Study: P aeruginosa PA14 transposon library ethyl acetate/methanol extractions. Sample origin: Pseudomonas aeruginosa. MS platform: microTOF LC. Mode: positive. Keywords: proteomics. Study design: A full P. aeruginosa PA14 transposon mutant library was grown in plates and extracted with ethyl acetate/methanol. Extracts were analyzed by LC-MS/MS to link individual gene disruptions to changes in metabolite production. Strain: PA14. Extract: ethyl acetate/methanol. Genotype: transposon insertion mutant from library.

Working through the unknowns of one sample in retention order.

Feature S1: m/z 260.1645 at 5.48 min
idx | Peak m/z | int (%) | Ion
1 | 116.048 | 2.9 | C8H6N+ loss of C8H16O2
2 | 120.079 | 3.5 | 
3 | 146.062 | 2.9 | C9H8NO+ loss of C7H14O
4 | 147.065 | 9.5 | 
5 | 148.076 | 3.5 | C9H10NO+ loss of C7H12O
6 | 159.065 | 2.4 | 
7 | 162.053 | 3.7 | C9H8NO2+ loss of C7H14
8 | 173.075 | 2.8 | 
9 | 174.988 | 1.6 | 
10 | 175.062 | 34.2 | 
11 | 176.066 | 2.5 | 
12 | 177.064 | 2.5 | 
13 | 180.080 | 2.3 | C13H10N+ loss of C3H12O2
14 | 184.088 | 3.3 | 
15 | 186.054 | 12.0 | 
16 | 187.077 | 3.5 | C12H11O2+ loss of C4H11N
17 | 188.070 | 10.2 | C11H10NO2+ loss of C5H12
18 | 189.073 | 3.5 | 
19 | 190.074 | 3.6 | 
20 | 198.921 | 2.6 | 
21 | 200.065 | 3.1 | 
22 | 221.063 | 2.1 | 
23 | 258.159 | 2.8 | 
24 | 260.166 | 100.0 | 
What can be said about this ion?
C16H22NO2+; most likely C16H21NO2 as [M+H]+. No structure assigned.
Possible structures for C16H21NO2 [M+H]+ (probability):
2-heptyl-3-hydroxy-4(1H)-Quinolone, CCCCCCCc1nc2ccccc2c(O)c1O 37%
other 63%

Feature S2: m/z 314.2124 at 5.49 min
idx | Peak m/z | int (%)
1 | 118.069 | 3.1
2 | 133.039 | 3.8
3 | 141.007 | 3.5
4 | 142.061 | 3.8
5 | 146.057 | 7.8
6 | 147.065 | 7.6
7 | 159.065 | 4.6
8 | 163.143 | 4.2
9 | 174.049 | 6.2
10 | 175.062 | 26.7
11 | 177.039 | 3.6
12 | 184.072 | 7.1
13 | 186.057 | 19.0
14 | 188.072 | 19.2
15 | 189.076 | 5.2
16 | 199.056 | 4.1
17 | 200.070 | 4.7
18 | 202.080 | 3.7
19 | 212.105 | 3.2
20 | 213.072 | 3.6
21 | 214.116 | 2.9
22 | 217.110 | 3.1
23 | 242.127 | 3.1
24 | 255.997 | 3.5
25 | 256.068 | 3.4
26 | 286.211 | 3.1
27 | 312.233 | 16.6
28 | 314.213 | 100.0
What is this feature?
C20H28NO2+; most likely C20H27NO2 as [M+H]+. No structure assigned.

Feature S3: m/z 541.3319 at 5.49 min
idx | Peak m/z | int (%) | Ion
1 | 123.122 | 8.1 | 
2 | 169.040 | 6.8 | 
3 | 197.118 | 5.6 | C11H17O3+
4 | 204.106 | 5.4 | 
5 | 207.205 | 8.3 | 
6 | 211.136 | 17.3 | 
7 | 225.142 | 54.6 | 
8 | 227.141 | 9.8 | 
9 | 230.133 | 5.9 | 
10 | 268.149 | 6.8 | 
11 | 270.191 | 8.3 | 
12 | 282.160 | 5.6 | 
13 | 317.122 | 5.9 | 
14 | 343.258 | 5.9 | C21H36NaO2+ loss of C6H14O7
15 | 345.150 | 6.1 | 
16 | 357.177 | 16.8 | 
17 | 358.194 | 5.9 | 
18 | 371.206 | 25.4 | 
19 | 395.274 | 72.7 | C21H40NaO5+ loss of C6H10O4
20 | 396.282 | 21.0 | 
21 | 397.273 | 15.4 | 
22 | 417.211 | 7.3 | 
23 | 439.209 | 5.6 | 
24 | 507.277 | 6.3 | 
25 | 510.296 | 7.6 | 
26 | 517.274 | 5.9 | 
27 | 539.422 | 6.3 | 
28 | 541.335 | 100.0 | precursor
Best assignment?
C27H50NaO9+; most likely C27H50O9 as [M+Na]+. No structure assigned. This scan alone may not settle the call.

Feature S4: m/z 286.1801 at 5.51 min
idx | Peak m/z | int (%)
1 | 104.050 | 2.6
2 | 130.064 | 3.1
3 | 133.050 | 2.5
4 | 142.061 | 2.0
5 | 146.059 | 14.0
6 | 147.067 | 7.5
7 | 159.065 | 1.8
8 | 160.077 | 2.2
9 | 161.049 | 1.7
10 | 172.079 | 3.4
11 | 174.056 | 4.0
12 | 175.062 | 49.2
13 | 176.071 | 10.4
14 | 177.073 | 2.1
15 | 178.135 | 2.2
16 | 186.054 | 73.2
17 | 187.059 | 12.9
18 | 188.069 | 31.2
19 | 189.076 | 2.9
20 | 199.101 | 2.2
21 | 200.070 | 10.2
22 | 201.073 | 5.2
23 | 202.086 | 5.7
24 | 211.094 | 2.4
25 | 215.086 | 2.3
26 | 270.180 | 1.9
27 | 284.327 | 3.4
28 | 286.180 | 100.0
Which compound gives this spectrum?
Probably not a sample metabolite as such: calcium adduct ion, CaC15H29NNa+.

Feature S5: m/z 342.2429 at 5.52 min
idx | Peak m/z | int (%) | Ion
1 | 130.064 | 2.4 | C9H8N+
2 | 158.060 | 6.3 | C10H8NO+ loss of C12H24O
3 | 159.068 | 30.9 | 
4 | 162.053 | 2.5 | 
5 | 170.103 | 2.3 | 
6 | 172.076 | 18.6 | C11H10NO+ loss of C11H22O
7 | 173.081 | 11.5 | 
8 | 174.053 | 4.2 | C10H8NO2+ loss of C12H24
9 | 175.063 | 6.5 | 
10 | 176.068 | 3.3 | 
11 | 184.070 | 2.4 | 
12 | 186.091 | 4.7 | C12H12NO+ loss of C10H20O
13 | 188.072 | 3.9 | C11H10NO2+ loss of C11H22
14 | 196.082 | 2.5 | 
15 | 200.111 | 7.1 | 
16 | 201.117 | 2.7 | 
17 | 216.097 | 2.5 | 
18 | 226.114 | 2.7 | 
19 | 231.107 | 3.0 | 
20 | 240.131 | 2.8 | 
21 | 240.226 | 2.7 | 
22 | 256.170 | 2.4 | C17H22NO+ loss of C5H10O
23 | 268.173 | 2.7 | C18H22NO+ loss of C4H10O
24 | 272.164 | 4.2 | C17H22NO2+ loss of C5H10
25 | 324.236 | 4.1 | 
26 | 325.364 | 3.1 | 
27 | 340.257 | 6.4 | 
28 | 342.241 | 100.0 | precursor
Annotation?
C22H32NO2+; most likely C22H31NO2 as [M+H]+. No structure assigned. Class: Quinolines and derivatives.

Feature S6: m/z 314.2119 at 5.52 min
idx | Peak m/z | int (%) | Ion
1 | 129.070 | 6.4 | C10H9+ loss of C10H19NO2
2 | 132.041 | 4.3 | 
3 | 146.059 | 14.5 | C9H8NO+ loss of C11H20O
4 | 146.123 | 5.4 | 
5 | 147.065 | 10.9 | 
6 | 159.067 | 19.0 | 
7 | 162.057 | 6.4 | C9H8NO2+ loss of C11H20
8 | 172.073 | 4.3 | 
9 | 174.058 | 5.2 | 
10 | 175.062 | 53.7 | 
11 | 176.090 | 6.4 | 
12 | 180.071 | 4.7 | 
13 | 183.072 | 5.2 | 
14 | 184.070 | 5.0 | 
15 | 186.054 | 5.2 | C11H8NO2+ loss of C9H20
16 | 188.067 | 7.2 | 
17 | 189.075 | 8.8 | 
18 | 199.065 | 11.5 | 
19 | 200.081 | 6.3 | 
20 | 202.086 | 7.7 | C12H12NO2+ loss of C8H16
21 | 203.087 | 4.8 | 
22 | 217.110 | 4.5 | 
23 | 226.124 | 4.7 | C15H16NO+ loss of C5H12O
24 | 228.096 | 5.0 | 
25 | 297.327 | 4.5 | 
26 | 299.077 | 6.8 | 
27 | 312.219 | 8.2 | 
28 | 314.212 | 100.0 | precursor
What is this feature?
C20H28NO2+; most likely C20H27NO2 as [M+H]+. No structure assigned. Class: Quinolines and derivatives.
Possible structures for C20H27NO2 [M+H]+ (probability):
1-hydroxy-2-[(Z)-undec-4-enyl]quinolin-4-one, CCCCCCC=CCCCc1cc(=O)c2ccccc2n1O 21%
1-methoxy-3-methyl-2-[(E)-non-2-enyl]quinolin-4-one, CCCCCCC=CCc1c(C)c(=O)c2ccccc2n1OC 11%
2-((Z)-undec-4'-enyl)-4-hydroxyquinoline N-oxide, CCCCCCC=CCCCc1cc(O)c2ccccc2[n+]1[O-] 7%
other 61%

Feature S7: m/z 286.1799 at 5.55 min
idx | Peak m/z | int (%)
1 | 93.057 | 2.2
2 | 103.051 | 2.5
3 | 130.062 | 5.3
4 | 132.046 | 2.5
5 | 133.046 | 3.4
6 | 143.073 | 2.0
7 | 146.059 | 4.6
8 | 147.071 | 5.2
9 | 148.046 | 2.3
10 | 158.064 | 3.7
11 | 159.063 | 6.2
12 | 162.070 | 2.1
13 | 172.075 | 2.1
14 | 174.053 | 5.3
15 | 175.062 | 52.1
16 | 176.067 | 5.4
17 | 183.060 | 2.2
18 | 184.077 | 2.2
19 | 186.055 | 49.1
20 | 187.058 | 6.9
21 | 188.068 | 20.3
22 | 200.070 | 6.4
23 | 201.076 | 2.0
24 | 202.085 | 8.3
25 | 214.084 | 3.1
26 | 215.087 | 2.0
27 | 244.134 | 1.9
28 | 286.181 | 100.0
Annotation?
Probably not a sample metabolite as such: calcium adduct ion, CaC15H29NNa+.

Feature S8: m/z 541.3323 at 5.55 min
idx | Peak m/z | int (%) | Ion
1 | 187.069 | 6.5 | 
2 | 211.132 | 46.8 | 
3 | 213.148 | 8.3 | 
4 | 225.148 | 16.1 | 
5 | 232.096 | 6.5 | 
6 | 259.156 | 6.0 | C13H23O5+
7 | 272.196 | 5.5 | 
8 | 280.151 | 7.0 | 
9 | 286.175 | 16.6 | 
10 | 290.020 | 6.5 | 
11 | 294.695 | 9.4 | 
12 | 325.060 | 7.3 | 
13 | 343.176 | 6.5 | 
14 | 357.183 | 57.4 | 
15 | 358.201 | 12.7 | 
16 | 371.206 | 12.2 | 
17 | 372.228 | 8.6 | 
18 | 376.205 | 5.7 | 
19 | 379.154 | 7.5 | 
20 | 395.276 | 58.7 | C21H40NaO5+ loss of C6H10O4
21 | 396.276 | 18.2 | 
22 | 397.275 | 6.5 | 
23 | 399.246 | 5.7 | 
24 | 453.226 | 6.2 | 
25 | 523.265 | 7.8 | 
26 | 523.410 | 7.0 | 
27 | 538.316 | 10.9 | 
28 | 541.334 | 100.0 | precursor
What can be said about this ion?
C27H50NaO9+; most likely C27H50O9 as [M+Na]+. No structure assigned. Class: Fatty Acyls. This scan alone may not settle the call.
Possible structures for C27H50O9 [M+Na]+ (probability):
CCCCCCCCC(CC(=O)O)OC(=O)CC(CCCCCCC)OC1OC(C)C(O)C(O)C1O (in silico) 11%
CCCCCCCC(CC(=O)OC)OC(=O)CC(CCCCCCC)OC1OC(C)C(O)C(O)C1O (in silico) 4%
other 85%

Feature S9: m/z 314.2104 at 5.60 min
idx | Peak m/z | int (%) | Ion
1 | 118.062 | 5.5 | 
2 | 132.041 | 4.2 | 
3 | 146.059 | 14.0 | C9H8NO+ loss of C11H20O
4 | 147.076 | 5.7 | 
5 | 148.033 | 6.1 | 
6 | 160.047 | 4.6 | 
7 | 161.045 | 5.5 | 
8 | 162.061 | 5.0 | 
9 | 175.062 | 64.2 | 
10 | 176.917 | 2.4 | 
11 | 185.083 | 4.6 | 
12 | 186.050 | 9.2 | 
13 | 187.057 | 5.2 | 
14 | 188.071 | 9.4 | C11H10NO2+ loss of C9H18
15 | 189.076 | 6.6 | 
16 | 197.091 | 4.8 | 
17 | 198.068 | 7.0 | 
18 | 199.059 | 10.3 | 
19 | 201.075 | 5.5 | 
20 | 209.080 | 5.3 | 
21 | 227.064 | 3.7 | 
22 | 286.103 | 4.8 | 
23 | 296.283 | 4.4 | 
24 | 312.195 | 9.8 | 
25 | 314.211 | 100.0 | precursor
Which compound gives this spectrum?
C20H28NO2+; most likely C20H27NO2 as [M+H]+. No structure assigned. Class: Quinolines and derivatives.
Possible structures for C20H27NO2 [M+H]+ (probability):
1-hydroxy-2-[(Z)-undec-4-enyl]quinolin-4-one, CCCCCCC=CCCCc1cc(=O)c2ccccc2n1O 15%
other 85%

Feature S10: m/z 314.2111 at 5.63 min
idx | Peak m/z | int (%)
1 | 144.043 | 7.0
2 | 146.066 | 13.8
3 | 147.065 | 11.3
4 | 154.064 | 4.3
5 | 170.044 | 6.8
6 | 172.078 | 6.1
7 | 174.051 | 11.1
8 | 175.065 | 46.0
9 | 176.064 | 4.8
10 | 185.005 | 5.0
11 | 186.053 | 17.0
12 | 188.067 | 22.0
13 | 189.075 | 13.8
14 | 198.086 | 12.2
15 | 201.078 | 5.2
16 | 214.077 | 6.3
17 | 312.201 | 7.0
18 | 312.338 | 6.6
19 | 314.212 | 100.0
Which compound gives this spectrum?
Tentative composition C20H28NO2+.

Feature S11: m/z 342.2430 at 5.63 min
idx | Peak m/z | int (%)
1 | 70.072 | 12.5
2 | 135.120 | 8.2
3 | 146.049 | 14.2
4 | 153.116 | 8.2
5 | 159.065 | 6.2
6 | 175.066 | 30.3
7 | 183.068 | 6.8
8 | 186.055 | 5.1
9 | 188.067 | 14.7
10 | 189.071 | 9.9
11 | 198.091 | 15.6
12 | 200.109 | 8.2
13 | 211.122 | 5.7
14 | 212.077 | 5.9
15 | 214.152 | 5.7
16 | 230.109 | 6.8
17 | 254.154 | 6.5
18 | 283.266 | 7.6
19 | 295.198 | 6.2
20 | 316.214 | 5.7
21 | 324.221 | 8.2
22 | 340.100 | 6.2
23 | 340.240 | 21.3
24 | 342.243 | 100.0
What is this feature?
Tentative composition C22H32NO2+. This scan alone may not settle the call.

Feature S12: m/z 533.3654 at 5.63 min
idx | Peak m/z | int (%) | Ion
1 | 93.071 | 7.6 | C7H9+
2 | 95.085 | 13.1 | C7H11+
3 | 101.061 | 5.4 | C5H9O2+
4 | 107.085 | 14.0 | C8H11+
5 | 111.113 | 13.4 | 
6 | 125.128 | 6.5 | 
7 | 135.115 | 14.5 | C10H15+
8 | 136.122 | 16.7 | 
9 | 137.128 | 18.7 | 
10 | 139.113 | 6.8 | C9H15O+
11 | 149.144 | 6.1 | 
12 | 153.125 | 100.0 | C10H17O+
13 | 154.134 | 13.9 | 
14 | 155.138 | 5.5 | 
15 | 161.131 | 25.7 | C12H17+
16 | 163.146 | 59.2 | C12H19+
17 | 164.156 | 9.0 | 
18 | 171.137 | 68.7 | C10H19O2+
19 | 174.150 | 6.3 | 
20 | 179.143 | 7.6 | C12H19O+
21 | 181.159 | 73.9 | C12H21O+
22 | 182.158 | 9.6 | 
23 | 199.167 | 34.8 | 
24 | 200.172 | 9.8 | 
25 | 232.786 | 5.7 | 
26 | 271.190 | 10.6 | C15H27O4+
27 | 390.355 | 8.2 | 
28 | 531.385 | 18.7 | 
Which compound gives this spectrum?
Tentatively CCCCCCCCCC(CC(=O)OC(CCCCCCC)CC(=O)O)OC1OC(C)C(O)C(O)C1O or a related isomer (C28H52O9, [M+H]+). Class: Fatty Acyls.
Possible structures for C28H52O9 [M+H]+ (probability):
CCCCCCCCCC(CC(=O)OC(CCCCCCC)CC(=O)O)OC1OC(C)C(O)C(O)C1O 26%
CCCCCCCCCC(CC(=O)O)OC(=O)CC(CCCCCCC)OC1OC(C)C(O)C(O)C1O 18%
other 56%

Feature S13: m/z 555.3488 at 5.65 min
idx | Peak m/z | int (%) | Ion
1 | 169.046 | 5.7 | C6H10NaO4+
2 | 173.008 | 2.8 | C6H5O6+
3 | 187.056 | 2.8 | 
4 | 203.087 | 2.3 | 
5 | 211.130 | 36.3 | C10H20NaO3+
6 | 212.136 | 4.1 | 
7 | 222.088 | 2.7 | 
8 | 237.152 | 3.6 | 
9 | 239.166 | 18.0 | C14H23O3+
10 | 240.162 | 6.0 | 
11 | 253.170 | 2.8 | 
12 | 270.189 | 4.3 | 
13 | 288.194 | 2.8 | 
14 | 310.213 | 2.7 | 
15 | 357.189 | 26.3 | 
16 | 358.187 | 6.9 | 
17 | 359.197 | 3.3 | 
18 | 381.814 | 3.3 | 
19 | 385.217 | 12.1 | 
20 | 407.278 | 4.5 | C22H40NaO5+ loss of C6H12O4
21 | 409.291 | 44.4 | C22H42NaO5+ loss of C6H10O4
22 | 410.294 | 12.6 | 
23 | 423.211 | 3.9 | 
24 | 433.206 | 2.5 | 
25 | 501.836 | 3.2 | 
26 | 535.327 | 4.5 | 
27 | 553.337 | 10.0 | 
28 | 555.349 | 100.0 | precursor
Best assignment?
Tentatively CCCCCCCCCC(CC(=O)O)OC(=O)CC(CCCCCCC)OC1OC(C)C(O)C(O)C1O or a related isomer (C28H52O9, [M+Na]+). Class: Fatty Acyls.
Possible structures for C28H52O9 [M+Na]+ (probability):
CCCCCCCCCC(CC(=O)O)OC(=O)CC(CCCCCCC)OC1OC(C)C(O)C(O)C1O 40%
CCCCCCCCCC(CC(=O)OC(CCCCCCC)CC(=O)O)OC1OC(C)C(O)C(O)C1O 15%
other 45%

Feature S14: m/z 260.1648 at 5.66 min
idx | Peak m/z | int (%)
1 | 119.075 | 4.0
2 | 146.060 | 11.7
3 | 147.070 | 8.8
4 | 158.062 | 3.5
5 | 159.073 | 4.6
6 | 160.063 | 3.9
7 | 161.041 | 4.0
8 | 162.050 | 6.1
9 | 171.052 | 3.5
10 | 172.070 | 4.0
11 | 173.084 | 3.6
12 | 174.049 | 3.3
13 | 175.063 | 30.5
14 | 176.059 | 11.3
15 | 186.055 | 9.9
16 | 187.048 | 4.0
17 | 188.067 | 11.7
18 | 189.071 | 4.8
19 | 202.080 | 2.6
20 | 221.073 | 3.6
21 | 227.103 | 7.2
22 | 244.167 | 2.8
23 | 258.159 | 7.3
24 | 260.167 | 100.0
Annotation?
Tentatively 2-heptyl-3-hydroxy-4(1H)-Quinolone, CCCCCCCc1nc2ccccc2c(O)c1O or a related isomer (C16H21NO2, [M+H]+).

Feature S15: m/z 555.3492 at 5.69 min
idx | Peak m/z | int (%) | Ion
1 | 169.047 | 2.0 | 
2 | 187.056 | 8.5 | 
3 | 201.076 | 2.0 | 
4 | 211.132 | 42.9 | 
5 | 239.164 | 10.1 | 
6 | 257.172 | 1.8 | 
7 | 270.192 | 1.8 | 
8 | 286.179 | 3.9 | 
9 | 312.187 | 2.2 | 
10 | 313.099 | 4.0 | 
11 | 357.190 | 35.8 | 
12 | 358.189 | 12.4 | 
13 | 359.198 | 2.1 | 
14 | 383.261 | 1.9 | 
15 | 385.217 | 19.2 | C18H34NaO7+ loss of C10H18O2
16 | 386.222 | 5.7 | 
17 | 407.279 | 1.8 | 
18 | 409.292 | 52.8 | C22H42NaO5+ loss of C6H10O4
19 | 410.301 | 15.4 | 
20 | 411.295 | 3.3 | 
21 | 427.238 | 2.3 | 
22 | 436.290 | 2.2 | 
23 | 438.221 | 4.0 | 
24 | 439.719 | 2.1 | 
25 | 486.492 | 1.9 | 
26 | 537.326 | 2.0 | 
27 | 553.340 | 2.6 | 
28 | 555.351 | 100.0 | precursor
Annotation?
Tentatively CCCCCCCCCC(CC(=O)O)OC(=O)CC(CCCCCCC)OC1OC(C)C(O)C(O)C1O or a related isomer (C28H52O9, [M+Na]+). Class: Fatty Acyls.
Possible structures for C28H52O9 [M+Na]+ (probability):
CCCCCCCCCC(CC(=O)O)OC(=O)CC(CCCCCCC)OC1OC(C)C(O)C(O)C1O 40%
CCCCCCCCCC(CC(=O)OC(CCCCCCC)CC(=O)O)OC1OC(C)C(O)C(O)C1O 15%
other 45%

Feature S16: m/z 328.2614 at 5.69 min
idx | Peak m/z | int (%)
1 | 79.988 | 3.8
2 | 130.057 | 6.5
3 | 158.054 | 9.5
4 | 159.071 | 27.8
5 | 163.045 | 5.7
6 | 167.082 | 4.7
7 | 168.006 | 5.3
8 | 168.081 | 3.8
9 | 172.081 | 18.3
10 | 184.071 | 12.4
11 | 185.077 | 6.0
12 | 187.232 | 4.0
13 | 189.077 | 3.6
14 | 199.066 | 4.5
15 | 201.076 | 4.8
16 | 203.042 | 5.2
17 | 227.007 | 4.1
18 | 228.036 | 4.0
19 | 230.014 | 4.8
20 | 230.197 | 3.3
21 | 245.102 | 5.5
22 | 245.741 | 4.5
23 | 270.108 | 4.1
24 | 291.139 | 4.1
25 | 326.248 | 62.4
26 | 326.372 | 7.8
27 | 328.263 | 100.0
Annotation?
Tentative composition C22H34NO+. This scan alone may not settle the call.

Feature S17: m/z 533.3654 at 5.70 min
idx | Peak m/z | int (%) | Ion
1 | 69.070 | 6.7 | C5H9+
2 | 81.070 | 9.9 | C6H9+
3 | 83.086 | 3.9 | 
4 | 85.024 | 3.5 | 
5 | 95.085 | 10.1 | C7H11+
6 | 97.100 | 7.8 | C7H13+
7 | 107.091 | 6.9 | 
8 | 111.121 | 3.6 | 
9 | 113.094 | 4.1 | C7H13O+
10 | 115.073 | 4.3 | 
11 | 121.106 | 6.0 | 
12 | 125.098 | 7.0 | 
13 | 135.117 | 33.1 | C10H15+
14 | 139.144 | 5.3 | 
15 | 153.127 | 97.5 | C10H17O+
16 | 154.128 | 7.7 | 
17 | 157.158 | 3.6 | 
18 | 163.147 | 55.5 | C12H19+
19 | 164.151 | 10.0 | 
20 | 171.137 | 54.0 | C10H19O2+
21 | 172.135 | 3.9 | 
22 | 181.159 | 100.0 | C12H21O+
23 | 182.159 | 4.6 | 
24 | 199.167 | 49.3 | C12H23O2+
25 | 200.174 | 7.5 | 
26 | 272.175 | 3.9 | 
27 | 301.098 | 4.7 | 
28 | 531.385 | 8.6 | 
Identity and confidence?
Tentatively CCCCCCCCCC(CC(=O)OC(CCCCCCC)CC(=O)O)OC1OC(C)C(O)C(O)C1O or a related isomer (C28H52O9, [M+H]+). Class: Fatty Acyls.
Possible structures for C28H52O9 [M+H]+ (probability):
CCCCCCCCCC(CC(=O)OC(CCCCCCC)CC(=O)O)OC1OC(C)C(O)C(O)C1O 26%
CCCCCCCCCC(CC(=O)O)OC(=O)CC(CCCCCCC)OC1OC(C)C(O)C(O)C1O 18%
other 56%

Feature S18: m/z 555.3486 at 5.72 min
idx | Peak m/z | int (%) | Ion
1 | 149.004 | 2.1 | C2H6NaO6+
2 | 169.050 | 5.4 | C8H9O4+
3 | 187.057 | 7.1 | C6H12NaO5+
4 | 203.024 | 1.6 | 
5 | 211.130 | 33.7 | C10H20NaO3+
6 | 212.136 | 1.8 | 
7 | 239.161 | 16.3 | C12H24NaO3+
8 | 272.203 | 1.7 | 
9 | 285.231 | 1.8 | 
10 | 286.182 | 2.2 | 
11 | 313.099 | 1.7 | 
12 | 349.141 | 2.0 | 
13 | 357.188 | 32.2 | 
14 | 358.191 | 7.6 | 
15 | 359.181 | 2.4 | 
16 | 381.167 | 1.8 | 
17 | 385.224 | 9.4 | C20H33O7+ loss of C8H19NaO2
18 | 386.214 | 2.5 | 
19 | 409.291 | 47.8 | C22H42NaO5+ loss of C6H10O4
20 | 410.299 | 7.9 | 
21 | 411.209 | 1.9 | 
22 | 411.302 | 5.9 | 
23 | 423.209 | 3.8 | 
24 | 441.337 | 1.6 | 
25 | 452.318 | 1.6 | 
26 | 465.251 | 2.7 | 
27 | 525.425 | 2.1 | 
28 | 555.351 | 100.0 | precursor
Which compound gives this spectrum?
Tentatively CCCCCCCCCC(CC(=O)O)OC(=O)CC(CCCCCCC)OC1OC(C)C(O)C(O)C1O or a related isomer (C28H52O9, [M+Na]+). Class: Fatty Acyls.
Possible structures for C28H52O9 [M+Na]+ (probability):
CCCCCCCCCC(CC(=O)O)OC(=O)CC(CCCCCCC)OC1OC(C)C(O)C(O)C1O 40%
CCCCCCCCCC(CC(=O)OC(CCCCCCC)CC(=O)O)OC1OC(C)C(O)C(O)C1O 15%
other 45%

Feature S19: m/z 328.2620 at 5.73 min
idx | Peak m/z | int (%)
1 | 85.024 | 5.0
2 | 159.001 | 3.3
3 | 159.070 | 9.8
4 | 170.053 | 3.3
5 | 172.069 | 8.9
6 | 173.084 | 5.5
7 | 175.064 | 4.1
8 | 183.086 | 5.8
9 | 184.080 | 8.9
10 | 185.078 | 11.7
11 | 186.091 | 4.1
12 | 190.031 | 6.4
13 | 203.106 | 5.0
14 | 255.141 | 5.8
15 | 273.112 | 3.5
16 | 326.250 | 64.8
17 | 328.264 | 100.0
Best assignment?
Tentative composition C22H34NO+. This scan alone may not settle the call.
